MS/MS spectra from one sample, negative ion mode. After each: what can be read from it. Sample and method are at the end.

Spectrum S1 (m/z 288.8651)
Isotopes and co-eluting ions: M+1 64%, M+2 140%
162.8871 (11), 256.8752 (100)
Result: Likely inorganic or metal-containing ion. This scan alone may not settle the call. Eluted at 2050 s. CE 21.5.

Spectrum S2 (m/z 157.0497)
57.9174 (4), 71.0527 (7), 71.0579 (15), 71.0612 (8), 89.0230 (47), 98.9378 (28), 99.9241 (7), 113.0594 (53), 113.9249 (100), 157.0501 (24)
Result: Likely inorganic or metal-containing ion. This scan alone may not settle the call. The spectrum may be mixed. Eluted at 2054 s. CE 21.5.

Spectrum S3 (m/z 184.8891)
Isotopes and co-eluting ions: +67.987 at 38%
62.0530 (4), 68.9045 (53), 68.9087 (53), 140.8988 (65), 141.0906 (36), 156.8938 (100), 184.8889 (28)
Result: Precursor loses CO to 156.8938, CO2 to 140.8988. No confident formula. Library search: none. Eluted at 2057 s. CE 21.5.

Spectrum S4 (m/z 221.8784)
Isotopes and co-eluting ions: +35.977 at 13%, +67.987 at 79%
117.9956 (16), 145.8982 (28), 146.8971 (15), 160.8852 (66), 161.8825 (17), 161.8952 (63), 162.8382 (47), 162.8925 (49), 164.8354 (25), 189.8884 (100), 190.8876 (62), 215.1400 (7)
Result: Likely inorganic or metal-containing ion. Eluted at 2055 s. CE 21.5.

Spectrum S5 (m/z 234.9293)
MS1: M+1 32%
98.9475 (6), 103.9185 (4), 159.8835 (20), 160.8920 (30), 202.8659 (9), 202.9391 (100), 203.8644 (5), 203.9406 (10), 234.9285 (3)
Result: Likely inorganic or metal-containing ion. Eluted at 2045 s. CE 21.5.

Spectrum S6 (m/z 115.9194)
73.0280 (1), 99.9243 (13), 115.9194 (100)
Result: Likely inorganic or metal-containing ion. This scan alone may not settle the call. Eluted at 2054 s. CE 21.5.

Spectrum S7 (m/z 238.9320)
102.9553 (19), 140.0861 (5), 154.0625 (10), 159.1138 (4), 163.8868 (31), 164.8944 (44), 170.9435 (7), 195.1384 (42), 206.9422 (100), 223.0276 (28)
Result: Likely inorganic or metal-containing ion. The spectrum may be mixed. Eluted at 2050 s. CE 21.5.

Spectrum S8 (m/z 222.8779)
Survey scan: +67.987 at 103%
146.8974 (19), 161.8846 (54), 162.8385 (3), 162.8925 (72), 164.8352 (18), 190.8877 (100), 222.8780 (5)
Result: Likely inorganic or metal-containing ion. Eluted at 2048 s. CE 21.5.

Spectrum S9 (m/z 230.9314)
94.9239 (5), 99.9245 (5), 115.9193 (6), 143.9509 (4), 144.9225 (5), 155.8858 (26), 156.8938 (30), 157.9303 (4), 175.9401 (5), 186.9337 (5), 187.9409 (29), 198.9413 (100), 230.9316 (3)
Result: Likely inorganic or metal-containing ion. Eluted at 2047 s. CE 21.5.

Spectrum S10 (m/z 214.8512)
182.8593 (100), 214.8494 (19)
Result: Likely inorganic or metal-containing ion. This scan alone may not settle the call. The spectrum may be mixed. Eluted at 2045 s. CE 21.5.

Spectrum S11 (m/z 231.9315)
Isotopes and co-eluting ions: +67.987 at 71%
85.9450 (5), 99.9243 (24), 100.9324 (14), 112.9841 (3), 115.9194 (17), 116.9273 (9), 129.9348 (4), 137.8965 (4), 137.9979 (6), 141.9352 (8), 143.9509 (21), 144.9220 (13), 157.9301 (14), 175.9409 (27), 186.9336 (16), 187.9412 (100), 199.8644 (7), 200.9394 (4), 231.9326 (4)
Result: Likely inorganic or metal-containing ion. Eluted at 2051 s. CE 21.5.

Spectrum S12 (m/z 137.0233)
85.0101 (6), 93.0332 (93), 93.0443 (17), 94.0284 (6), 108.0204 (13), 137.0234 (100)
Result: Precursor loses CO2 to 93.0332. No confident formula. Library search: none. Eluted at 2051 s. CE 21.5.

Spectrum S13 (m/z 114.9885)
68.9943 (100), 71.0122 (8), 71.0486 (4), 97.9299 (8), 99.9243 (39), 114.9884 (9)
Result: Likely inorganic or metal-containing ion. This scan alone may not settle the call. Eluted at 2048 s. CE 21.5.

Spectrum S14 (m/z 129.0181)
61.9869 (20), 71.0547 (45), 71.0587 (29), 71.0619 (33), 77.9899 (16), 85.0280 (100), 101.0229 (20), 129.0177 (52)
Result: Likely inorganic or metal-containing ion. This scan alone may not settle the call. The spectrum may be mixed. Eluted at 2046 s. CE 21.5.

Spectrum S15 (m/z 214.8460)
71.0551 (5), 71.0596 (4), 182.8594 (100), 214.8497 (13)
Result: Likely inorganic or metal-containing ion. This scan alone may not settle the call. The spectrum may be mixed. Eluted at 2049 s. CE 21.5.

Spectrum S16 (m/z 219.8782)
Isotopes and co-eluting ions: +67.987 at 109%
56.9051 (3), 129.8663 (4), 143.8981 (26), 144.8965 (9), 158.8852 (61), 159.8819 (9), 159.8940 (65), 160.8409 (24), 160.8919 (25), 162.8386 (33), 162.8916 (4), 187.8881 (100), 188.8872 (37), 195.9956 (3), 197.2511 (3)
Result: Likely inorganic or metal-containing ion. Eluted at 2050 s. CE 21.5.

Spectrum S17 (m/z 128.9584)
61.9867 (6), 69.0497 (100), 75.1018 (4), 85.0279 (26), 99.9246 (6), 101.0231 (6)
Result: Likely inorganic or metal-containing ion. This scan alone may not settle the call. The spectrum may be mixed. Eluted at 2057 s. CE 21.5.

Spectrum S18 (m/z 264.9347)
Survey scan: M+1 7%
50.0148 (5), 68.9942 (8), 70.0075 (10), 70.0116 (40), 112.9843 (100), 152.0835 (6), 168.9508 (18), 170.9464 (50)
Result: Likely inorganic or metal-containing ion. Eluted at 2050 s. CE 21.5.

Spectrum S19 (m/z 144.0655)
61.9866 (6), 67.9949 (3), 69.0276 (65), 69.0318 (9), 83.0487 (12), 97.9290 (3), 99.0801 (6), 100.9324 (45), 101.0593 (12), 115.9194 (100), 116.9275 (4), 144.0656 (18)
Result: Likely inorganic or metal-containing ion. Eluted at 2047 s. CE 21.5.

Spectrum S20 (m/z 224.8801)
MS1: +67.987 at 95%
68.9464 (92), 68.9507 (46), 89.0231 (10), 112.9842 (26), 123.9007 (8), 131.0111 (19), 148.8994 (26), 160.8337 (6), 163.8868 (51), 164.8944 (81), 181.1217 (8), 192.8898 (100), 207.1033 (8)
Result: Likely inorganic or metal-containing ion. Eluted at 2053 s. CE 21.5.

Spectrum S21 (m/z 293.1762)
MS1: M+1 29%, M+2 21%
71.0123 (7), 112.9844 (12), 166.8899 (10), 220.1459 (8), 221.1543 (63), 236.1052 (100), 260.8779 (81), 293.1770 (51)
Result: Ion C17H25O4-, likely [M-H]- of C17H26O4; structure open. This scan alone may not settle the call. Eluted at 2046 s. CE 21.5.

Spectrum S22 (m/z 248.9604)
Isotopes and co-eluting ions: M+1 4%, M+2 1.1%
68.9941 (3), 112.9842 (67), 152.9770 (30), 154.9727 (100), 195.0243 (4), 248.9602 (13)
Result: Likely inorganic or metal-containing ion. Eluted at 2049 s. CE 21.5.

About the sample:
Organism: Solanum lycopersicum
MS platform: Thermo Q Exactive Plus Orbitrap
Study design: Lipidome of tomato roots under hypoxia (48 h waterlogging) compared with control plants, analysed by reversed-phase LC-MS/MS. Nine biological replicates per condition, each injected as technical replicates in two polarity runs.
Method: C30 reversed phase, negative mode
Extract: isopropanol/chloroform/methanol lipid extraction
Treatment: control (no waterlogging)
Material: roots
Strain: Moneymaker
Title: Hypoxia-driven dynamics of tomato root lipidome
